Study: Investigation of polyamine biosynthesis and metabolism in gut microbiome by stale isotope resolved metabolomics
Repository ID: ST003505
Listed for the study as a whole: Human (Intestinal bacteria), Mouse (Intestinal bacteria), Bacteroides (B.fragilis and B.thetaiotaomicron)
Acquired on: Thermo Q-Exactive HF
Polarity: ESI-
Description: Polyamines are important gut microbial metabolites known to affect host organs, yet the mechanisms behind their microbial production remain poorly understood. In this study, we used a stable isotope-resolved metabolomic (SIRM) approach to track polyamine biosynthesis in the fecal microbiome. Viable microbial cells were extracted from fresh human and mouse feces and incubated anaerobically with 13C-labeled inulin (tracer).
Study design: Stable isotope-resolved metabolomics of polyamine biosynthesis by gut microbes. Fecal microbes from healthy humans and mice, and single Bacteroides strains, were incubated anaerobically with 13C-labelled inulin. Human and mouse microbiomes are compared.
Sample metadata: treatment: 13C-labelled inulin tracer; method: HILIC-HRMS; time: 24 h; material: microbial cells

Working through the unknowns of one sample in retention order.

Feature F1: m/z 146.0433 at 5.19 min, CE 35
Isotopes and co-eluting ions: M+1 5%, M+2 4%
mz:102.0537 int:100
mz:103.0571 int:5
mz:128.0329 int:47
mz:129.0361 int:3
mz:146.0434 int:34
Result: Losses from the precursor: H2O to 128.0329, CO2 to 102.0537.

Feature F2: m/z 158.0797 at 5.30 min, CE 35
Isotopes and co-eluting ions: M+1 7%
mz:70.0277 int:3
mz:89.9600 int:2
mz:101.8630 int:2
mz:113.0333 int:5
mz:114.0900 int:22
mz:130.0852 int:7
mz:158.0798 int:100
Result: Losses from the precursor: CO to 130.0852, CO2 to 114.0900.

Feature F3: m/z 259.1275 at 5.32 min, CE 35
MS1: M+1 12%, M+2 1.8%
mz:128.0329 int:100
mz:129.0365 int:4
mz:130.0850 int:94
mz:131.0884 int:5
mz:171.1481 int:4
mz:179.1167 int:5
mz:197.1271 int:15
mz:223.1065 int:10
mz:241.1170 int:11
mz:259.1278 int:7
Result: Losses from the precursor: H2O to 241.1170, 2 H2O to 223.1065, C5H7NO3 to 130.0850.

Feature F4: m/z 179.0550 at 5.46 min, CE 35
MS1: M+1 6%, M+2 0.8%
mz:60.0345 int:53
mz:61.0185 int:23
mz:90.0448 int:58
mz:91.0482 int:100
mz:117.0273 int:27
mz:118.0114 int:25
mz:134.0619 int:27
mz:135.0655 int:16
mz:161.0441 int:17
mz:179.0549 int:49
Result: Losses from the precursor: H2O to 161.0441, CO2 to 135.0655.

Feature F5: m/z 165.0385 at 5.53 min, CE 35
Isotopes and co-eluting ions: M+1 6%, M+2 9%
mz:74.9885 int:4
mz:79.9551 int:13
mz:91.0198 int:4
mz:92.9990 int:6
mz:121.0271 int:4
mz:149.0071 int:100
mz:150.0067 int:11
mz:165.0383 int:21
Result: Tentative formulas, best first: C9H9OS- 0.23.

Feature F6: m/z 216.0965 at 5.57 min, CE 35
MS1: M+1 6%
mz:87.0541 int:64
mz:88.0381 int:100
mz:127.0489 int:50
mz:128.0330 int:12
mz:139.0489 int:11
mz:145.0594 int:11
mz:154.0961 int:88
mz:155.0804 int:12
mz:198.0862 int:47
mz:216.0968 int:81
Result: Losses from the precursor: H2O to 198.0862, C5H7NO3 to 87.0541.

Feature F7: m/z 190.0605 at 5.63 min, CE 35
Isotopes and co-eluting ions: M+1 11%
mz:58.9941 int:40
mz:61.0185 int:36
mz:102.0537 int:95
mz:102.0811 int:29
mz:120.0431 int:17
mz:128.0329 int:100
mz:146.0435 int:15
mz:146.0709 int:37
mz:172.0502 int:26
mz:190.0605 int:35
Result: Losses from the precursor: H2O to 172.0502, CO2 to 146.0709, C5H7NO3 to 61.0185.

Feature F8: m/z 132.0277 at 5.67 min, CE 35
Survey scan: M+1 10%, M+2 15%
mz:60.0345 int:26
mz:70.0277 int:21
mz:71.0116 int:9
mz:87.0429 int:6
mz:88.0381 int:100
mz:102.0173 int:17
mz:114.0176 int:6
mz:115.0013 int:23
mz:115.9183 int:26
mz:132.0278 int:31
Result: Reads as magnesium adduct ion (MgC4H7NONa-).
